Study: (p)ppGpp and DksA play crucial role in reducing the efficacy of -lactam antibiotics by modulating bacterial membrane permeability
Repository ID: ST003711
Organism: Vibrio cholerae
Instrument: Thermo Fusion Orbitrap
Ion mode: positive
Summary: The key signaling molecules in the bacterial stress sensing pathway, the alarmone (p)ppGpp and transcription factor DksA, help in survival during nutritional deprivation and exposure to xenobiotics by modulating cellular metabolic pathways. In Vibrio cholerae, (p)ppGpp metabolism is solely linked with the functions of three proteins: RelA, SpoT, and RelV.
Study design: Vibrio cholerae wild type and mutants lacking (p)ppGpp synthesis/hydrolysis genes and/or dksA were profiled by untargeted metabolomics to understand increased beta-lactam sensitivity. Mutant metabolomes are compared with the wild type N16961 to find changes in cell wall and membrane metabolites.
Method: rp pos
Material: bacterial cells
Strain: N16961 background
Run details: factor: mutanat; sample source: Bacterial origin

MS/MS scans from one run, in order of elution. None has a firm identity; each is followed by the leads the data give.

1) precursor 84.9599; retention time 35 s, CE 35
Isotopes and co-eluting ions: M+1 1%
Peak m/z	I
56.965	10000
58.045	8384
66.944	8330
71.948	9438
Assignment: Likely inorganic or metal-containing ion. This scan alone may not settle the call. Confidence 0.78.

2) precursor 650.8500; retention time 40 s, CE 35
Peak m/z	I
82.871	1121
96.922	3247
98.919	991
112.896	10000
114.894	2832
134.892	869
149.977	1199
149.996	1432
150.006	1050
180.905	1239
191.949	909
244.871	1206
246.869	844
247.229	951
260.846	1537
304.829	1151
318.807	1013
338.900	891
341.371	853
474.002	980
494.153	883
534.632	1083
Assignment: Likely inorganic or metal-containing ion. Confidence 0.65.

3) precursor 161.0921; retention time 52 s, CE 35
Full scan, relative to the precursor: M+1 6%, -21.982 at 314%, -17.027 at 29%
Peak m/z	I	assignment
52.197	2047
79.259	2576
84.045	6104	C4H6NO+ (loss of C2H7NO2)
86.236	2063
87.045	10000	C4H7O2+ (loss of C2H6N2O)
106.164	2179
Assignment: Ion formula C6H13N2O3+; adduct and structure open. This scan alone may not settle the call. Confidence 0.97.
